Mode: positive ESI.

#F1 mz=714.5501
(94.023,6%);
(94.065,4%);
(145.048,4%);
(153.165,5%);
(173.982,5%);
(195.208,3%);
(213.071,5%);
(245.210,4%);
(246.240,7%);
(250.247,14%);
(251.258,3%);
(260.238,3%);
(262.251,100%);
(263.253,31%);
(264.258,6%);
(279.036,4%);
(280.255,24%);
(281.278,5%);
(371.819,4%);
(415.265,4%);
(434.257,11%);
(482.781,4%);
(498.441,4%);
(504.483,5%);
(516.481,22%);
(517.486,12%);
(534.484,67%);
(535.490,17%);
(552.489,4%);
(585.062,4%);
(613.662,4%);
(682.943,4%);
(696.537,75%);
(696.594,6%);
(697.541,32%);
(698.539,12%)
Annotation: A weak lead: HexCer 34:2;O3, C40H75NO9, [M+H]+. tR 11.7 min.
Peak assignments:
- m/z 246.240 C14H32NO2+
- m/z 262.251 C18H32N+
- m/z 534.484 C34H64NO3+
- m/z 696.537 C40H74NO8+ (H2O lost)

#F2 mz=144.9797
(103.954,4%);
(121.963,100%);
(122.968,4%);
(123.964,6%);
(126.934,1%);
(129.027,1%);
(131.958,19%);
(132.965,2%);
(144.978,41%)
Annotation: Reads as inorganic or metal-containing ion. This scan alone may not settle the call. tR 11.3 min.

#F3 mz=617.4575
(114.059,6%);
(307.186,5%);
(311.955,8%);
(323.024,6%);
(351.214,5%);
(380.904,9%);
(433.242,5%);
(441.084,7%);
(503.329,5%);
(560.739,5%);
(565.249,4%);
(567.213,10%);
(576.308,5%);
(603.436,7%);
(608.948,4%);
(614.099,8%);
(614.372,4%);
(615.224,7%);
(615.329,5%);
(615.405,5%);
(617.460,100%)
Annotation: Best ion formula, uncertain: C32H66NaO9+. This ion alone may not settle the call. tR 10.6 min.

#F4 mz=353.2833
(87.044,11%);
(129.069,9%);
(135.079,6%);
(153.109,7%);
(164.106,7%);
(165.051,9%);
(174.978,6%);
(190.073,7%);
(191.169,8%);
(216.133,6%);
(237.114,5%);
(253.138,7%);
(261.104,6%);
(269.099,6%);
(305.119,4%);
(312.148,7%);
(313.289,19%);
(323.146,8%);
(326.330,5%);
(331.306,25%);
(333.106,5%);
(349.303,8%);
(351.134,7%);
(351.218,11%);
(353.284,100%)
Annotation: No annotation. tR 11.1 min.

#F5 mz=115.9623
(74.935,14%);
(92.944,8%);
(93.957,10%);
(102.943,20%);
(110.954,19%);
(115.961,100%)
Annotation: Reads as inorganic or metal-containing ion. This scan alone may not settle the call. tR 12.0 min.

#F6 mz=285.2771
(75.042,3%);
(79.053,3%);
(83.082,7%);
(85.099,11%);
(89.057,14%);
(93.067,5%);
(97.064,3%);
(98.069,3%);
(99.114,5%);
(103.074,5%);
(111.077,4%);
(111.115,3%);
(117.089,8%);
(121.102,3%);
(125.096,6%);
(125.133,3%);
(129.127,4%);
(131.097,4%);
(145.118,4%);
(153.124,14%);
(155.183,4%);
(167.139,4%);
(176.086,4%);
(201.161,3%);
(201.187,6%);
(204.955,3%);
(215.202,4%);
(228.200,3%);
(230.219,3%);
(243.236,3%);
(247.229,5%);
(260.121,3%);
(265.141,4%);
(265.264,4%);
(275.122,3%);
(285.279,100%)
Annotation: Best ion formula, uncertain: C18H37O2+. tR 11.1 min.

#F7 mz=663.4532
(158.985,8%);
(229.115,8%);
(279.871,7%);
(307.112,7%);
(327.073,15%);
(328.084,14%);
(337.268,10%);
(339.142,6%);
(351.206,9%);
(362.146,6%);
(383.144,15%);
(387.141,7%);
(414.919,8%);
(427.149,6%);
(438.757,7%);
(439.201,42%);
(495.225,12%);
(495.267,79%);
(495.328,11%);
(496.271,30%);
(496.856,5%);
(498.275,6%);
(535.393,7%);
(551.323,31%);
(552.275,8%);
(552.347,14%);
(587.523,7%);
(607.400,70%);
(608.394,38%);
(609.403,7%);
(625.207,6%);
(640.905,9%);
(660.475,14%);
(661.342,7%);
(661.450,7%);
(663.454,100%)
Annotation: Tentatively Tris(2,4-di-tert-butylphenyl)phosphate, CC(C)(C)c1ccc(OP(=O)(Oc2ccc(C(C)(C)C)cc2C(C)(C)C)Oc2ccc(C(C)(C)C)cc2C(C)(C)C)c(C(C)(C)C)c1 or a related isomer (C42H63O4P, [M+H]+). tR 11.4 min.
Peak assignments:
- m/z 158.985 C5H4O4P+
- m/z 307.112 C23H15O+
- m/z 351.206 C20H32O3P+
- m/z 439.201 C26H32O4P+
- m/z 495.267 C30H40O4P+
- m/z 551.323 C34H48O4P+
Possible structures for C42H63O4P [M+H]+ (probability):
- Tris(2,4-di-tert-butylphenyl)phosphate, CC(C)(C)c1ccc(OP(=O)(Oc2ccc(C(C)(C)C)cc2C(C)(C)C)Oc2ccc(C(C)(C)C)cc2C(C)(C)C)c(C(C)(C)C)c1, p=0.45
- tris(2,5-ditert-butylphenyl) phosphate, CC(C)(C)c1ccc(C(C)(C)C)c(OP(=O)(Oc2cc(C(C)(C)C)ccc2C(C)(C)C)Oc2cc(C(C)(C)C)ccc2C(C)(C)C)c1, p=0.03
- other, p=0.52

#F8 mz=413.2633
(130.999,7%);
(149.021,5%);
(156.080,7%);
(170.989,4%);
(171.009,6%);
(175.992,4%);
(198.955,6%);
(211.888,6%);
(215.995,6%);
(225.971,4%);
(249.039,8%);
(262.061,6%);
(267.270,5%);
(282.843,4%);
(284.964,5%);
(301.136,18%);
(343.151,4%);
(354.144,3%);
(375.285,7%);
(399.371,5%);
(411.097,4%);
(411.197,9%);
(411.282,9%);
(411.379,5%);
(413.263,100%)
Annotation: The ion is C24H38NaO4+. This scan alone may not settle the call. tR 11.6 min.

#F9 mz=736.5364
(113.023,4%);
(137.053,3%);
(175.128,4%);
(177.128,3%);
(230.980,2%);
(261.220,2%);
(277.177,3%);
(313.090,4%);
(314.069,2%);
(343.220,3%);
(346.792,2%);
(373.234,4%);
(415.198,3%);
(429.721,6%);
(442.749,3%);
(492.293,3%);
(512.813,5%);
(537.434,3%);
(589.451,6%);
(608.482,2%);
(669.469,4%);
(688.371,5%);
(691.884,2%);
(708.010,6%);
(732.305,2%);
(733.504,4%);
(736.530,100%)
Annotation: The ion is C40H75NNaO9+. This ion alone may not settle the call. tR 11.7 min.

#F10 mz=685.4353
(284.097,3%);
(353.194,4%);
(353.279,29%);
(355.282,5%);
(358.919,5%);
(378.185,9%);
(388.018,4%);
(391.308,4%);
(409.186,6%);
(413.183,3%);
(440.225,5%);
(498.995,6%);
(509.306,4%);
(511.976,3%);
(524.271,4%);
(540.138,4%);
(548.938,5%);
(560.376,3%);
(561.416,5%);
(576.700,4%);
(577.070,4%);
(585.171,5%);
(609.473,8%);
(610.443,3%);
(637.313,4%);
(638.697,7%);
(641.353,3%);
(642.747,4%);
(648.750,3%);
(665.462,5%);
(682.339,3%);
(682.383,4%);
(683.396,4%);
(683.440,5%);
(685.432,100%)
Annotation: The ion is C42H63NaO4P+. This ion alone may not settle the call. tR 11.3 min.

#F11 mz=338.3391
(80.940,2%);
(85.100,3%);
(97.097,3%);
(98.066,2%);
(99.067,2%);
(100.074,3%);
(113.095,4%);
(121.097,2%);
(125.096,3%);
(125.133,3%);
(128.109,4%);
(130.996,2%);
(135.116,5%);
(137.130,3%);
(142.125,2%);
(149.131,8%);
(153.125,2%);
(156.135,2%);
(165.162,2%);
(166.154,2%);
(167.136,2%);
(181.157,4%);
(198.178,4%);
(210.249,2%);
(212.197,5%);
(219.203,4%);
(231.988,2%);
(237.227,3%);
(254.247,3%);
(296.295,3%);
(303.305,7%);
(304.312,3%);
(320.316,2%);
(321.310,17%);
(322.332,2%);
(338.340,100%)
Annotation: Best ion formula, uncertain: C22H44NO+. tR 11.4 min.

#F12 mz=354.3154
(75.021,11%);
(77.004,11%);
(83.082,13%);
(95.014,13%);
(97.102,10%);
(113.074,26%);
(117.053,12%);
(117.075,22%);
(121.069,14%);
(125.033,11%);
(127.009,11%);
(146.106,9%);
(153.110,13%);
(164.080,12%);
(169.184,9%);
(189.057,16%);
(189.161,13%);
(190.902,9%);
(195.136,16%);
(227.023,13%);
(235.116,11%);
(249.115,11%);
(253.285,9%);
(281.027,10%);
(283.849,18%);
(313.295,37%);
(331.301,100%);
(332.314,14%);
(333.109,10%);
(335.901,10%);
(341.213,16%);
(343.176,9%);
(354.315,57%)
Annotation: Not annotated. tR 11.0 min.

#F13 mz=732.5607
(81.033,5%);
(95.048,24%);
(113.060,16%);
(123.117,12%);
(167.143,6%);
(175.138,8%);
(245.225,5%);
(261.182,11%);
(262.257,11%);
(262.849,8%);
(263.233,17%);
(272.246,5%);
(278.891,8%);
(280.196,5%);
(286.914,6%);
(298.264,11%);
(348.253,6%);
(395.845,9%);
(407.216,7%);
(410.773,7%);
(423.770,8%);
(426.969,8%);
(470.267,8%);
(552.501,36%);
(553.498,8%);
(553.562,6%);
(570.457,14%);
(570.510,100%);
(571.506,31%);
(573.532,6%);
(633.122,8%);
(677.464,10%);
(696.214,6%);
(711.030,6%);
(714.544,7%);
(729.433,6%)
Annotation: Likely the lipid HexCer 34:1;O4 (C40H77NO10, [M+H]+). tR 11.3 min.
Peak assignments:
- m/z 81.033 C5H5O+
- m/z 95.048 C6H7O+
- m/z 113.060 C6H9O2+
- m/z 123.117 C9H15+
- m/z 167.143 C11H19O+
- m/z 245.225 C18H29+
- m/z 261.182 C17H25O2+
- m/z 348.253 C21H34NO3+
- m/z 552.501 C34H66NO4+
- m/z 553.498 C38H65O2+
- m/z 570.510 C34H68NO5+
- m/z 571.506 C38H67O3+
- m/z 714.544 C40H76NO9+ (H2O lost)

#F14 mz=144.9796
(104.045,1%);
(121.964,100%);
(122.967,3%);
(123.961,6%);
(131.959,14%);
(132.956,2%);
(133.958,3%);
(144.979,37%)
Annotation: Reads as inorganic or metal-containing ion. This scan alone may not settle the call. tR 11.8 min.

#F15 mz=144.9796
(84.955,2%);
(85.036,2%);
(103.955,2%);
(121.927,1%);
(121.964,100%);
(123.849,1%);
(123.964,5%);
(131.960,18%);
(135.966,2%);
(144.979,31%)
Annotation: Reads as inorganic or metal-containing ion. This scan alone may not settle the call. tR 10.6 min.

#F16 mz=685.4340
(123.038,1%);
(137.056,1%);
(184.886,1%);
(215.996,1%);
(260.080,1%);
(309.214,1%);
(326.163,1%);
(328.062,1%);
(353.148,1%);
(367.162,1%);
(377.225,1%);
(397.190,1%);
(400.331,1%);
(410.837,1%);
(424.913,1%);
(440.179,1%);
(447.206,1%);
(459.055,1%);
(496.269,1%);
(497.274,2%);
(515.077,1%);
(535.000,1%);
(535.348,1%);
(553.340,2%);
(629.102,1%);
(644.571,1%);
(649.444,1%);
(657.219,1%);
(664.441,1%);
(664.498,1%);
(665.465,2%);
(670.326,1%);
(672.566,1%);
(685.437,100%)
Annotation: The ion is C42H63NaO4P+. This ion alone may not settle the call. tR 11.6 min.

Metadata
Species: Citrus sinensis
Mass spectrometer: maXis 4G
Preparation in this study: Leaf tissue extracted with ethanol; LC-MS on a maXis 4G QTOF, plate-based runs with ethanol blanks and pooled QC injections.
Material: leaf
Strain: Valencia orange
Extract: ethanol
Study: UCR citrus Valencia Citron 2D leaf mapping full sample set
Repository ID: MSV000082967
